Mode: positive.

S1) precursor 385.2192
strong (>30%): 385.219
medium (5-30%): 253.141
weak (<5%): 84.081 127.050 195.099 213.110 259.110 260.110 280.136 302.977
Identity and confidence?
Candidate ion formulas, none certain: C16H29N6O5+, score 0.28. Small ions: 127.050 C5H7N2O2+, 84.081 C5H10N+. RT = 206 s

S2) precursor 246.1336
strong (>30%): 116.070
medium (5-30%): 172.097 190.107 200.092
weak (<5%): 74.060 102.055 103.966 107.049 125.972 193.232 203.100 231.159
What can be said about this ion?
Ion C11H20NO5+, likely [M+H]+ of C11H19NO5; structure open. RT = 195 s.
Annotated peaks: 116.070 C5H10NO2+ | 172.097 C8H14NO3+ (C3H6O2 lost) | 190.107 C8H16NO4+ (C3H4O lost) | 200.092 C9H14NO4+ (C2H6O lost)

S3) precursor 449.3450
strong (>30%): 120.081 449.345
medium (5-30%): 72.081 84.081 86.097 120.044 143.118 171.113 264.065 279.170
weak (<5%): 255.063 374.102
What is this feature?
Small ions: 171.113 C8H15N2O2+, 143.118 C7H15N2O+, 120.081 C8H10N+, 86.097 C5H12N+, 84.081 C5H10N+, 72.081 C4H10N+. Possible markers: 120.081 (phenylalanine immonium). RT = 198 s

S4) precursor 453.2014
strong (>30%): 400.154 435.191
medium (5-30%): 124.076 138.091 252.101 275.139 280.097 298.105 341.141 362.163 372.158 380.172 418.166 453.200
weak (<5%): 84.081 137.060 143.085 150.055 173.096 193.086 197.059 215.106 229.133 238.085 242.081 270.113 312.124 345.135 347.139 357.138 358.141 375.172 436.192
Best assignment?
Ion formula probably C25H29N2O6+. RT = 199 s.
Annotated peaks: 124.076 C7H10NO+ | 138.091 C8H12NO+ | 143.085 C11H11+ | 150.055 C8H8NO2+ | 252.101 C16H14NO2+ | 275.139 C15H19N2O3+ | 280.097 C17H14NO3+ | 400.154 C25H22NO4+ (2 H2O + NH3 lost) | 435.191 C25H27N2O5+ (H2O lost) | 453.200 precursor

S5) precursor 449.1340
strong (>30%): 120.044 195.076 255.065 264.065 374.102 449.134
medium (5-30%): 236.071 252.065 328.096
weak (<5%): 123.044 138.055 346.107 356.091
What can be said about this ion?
Candidate ion formulas, none certain: C24H21N2O7+, score 0.68. The first would be C24H20N2O7 as [M+H]+. Under C24H21N2O7+: fragment formulas: 374.102 C22H16NO5+, 356.091 C22H14NO4+, 346.107 C21H16NO4+, 328.096 C21H14NO3+, 264.065 C16H10NO3+, 255.065 C15H11O4+, 252.065 C15H10NO3+, 236.071 C15H10NO2+, 195.076 C9H11N2O3+, 120.044 C7H6NO+. Precursor loses C2H5NO2 to 374.102. RT = 213 s

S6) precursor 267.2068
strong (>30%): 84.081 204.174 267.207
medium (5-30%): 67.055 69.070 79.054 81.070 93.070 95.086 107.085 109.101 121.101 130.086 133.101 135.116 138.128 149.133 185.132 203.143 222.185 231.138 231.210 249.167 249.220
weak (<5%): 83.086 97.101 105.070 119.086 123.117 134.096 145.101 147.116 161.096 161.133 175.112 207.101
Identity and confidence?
Ion formula probably C15H27N2O2+. This scan alone may not settle the call. RT = 213 s.
Annotated peaks: 67.055 C5H7+ | 69.070 C5H9+ | 79.054 C6H7+ | 81.070 C6H9+ | 83.086 C6H11+ | 84.081 C5H10N+ | 93.070 C7H9+ | 95.086 C7H11+ | 97.101 C7H13+ | 105.070 C8H9+ | 107.085 C8H11+ | 109.101 C8H13+ | 119.086 C9H11+ | 123.117 C9H15+ | 130.086 C6H12NO2+ | 133.101 C10H13+ | 134.096 C9H12N+ | 135.116 C10H15+ | 138.128 C9H16N+ | 145.101 C11H13+ | 147.116 C11H15+ | 149.133 C11H17+ | 161.133 C12H17+ | 175.112 C12H15O+ (C3H12N2O lost) | 185.132 C14H17+ (CH10N2O2 lost) | 203.143 C14H19O+ (CH8N2O lost) | 204.174 C14H22N+ (CH5NO2 lost) | 222.185 C14H24NO+ (CH3NO lost) | 267.207 precursor

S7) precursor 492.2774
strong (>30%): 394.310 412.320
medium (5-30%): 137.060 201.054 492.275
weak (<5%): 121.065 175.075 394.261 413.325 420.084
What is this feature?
Ion C27H42NO5S+, likely [M+H]+ of C27H41NO5S; structure open. RT = 213 s.
Annotated peaks: 137.060 C8H9O2+ | 201.054 C12H9O3+ | 394.310 C27H40NO+ (H2O4S lost) | 412.320 C27H42NO2+ (SO3 lost) | 492.275 precursor

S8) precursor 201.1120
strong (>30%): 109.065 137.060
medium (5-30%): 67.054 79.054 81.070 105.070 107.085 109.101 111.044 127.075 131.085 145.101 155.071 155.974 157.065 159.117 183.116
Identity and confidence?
Ion C10H17O4+, likely [M+H]+ of C10H16O4; structure open. RT = 208 s.
Annotated peaks: 67.054 C5H7+ | 79.054 C6H7+ | 81.070 C6H9+ | 105.070 C8H9+ (C2H8O4 lost) | 107.085 C8H11+ (C2H6O4 lost) | 109.065 C7H9O+ (C3H8O3 lost) | 109.101 C8H13+ (C2H4O4 lost) | 111.044 C6H7O2+ (C4H10O2 lost) | 127.075 C7H11O2+ (C3H6O2 lost) | 137.060 C8H9O2+ (C2H8O2 lost) | 155.071 C8H11O3+ (C2H6O lost)

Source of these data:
Source given for the study: environmental samples
Acquired on: Q Exactive
This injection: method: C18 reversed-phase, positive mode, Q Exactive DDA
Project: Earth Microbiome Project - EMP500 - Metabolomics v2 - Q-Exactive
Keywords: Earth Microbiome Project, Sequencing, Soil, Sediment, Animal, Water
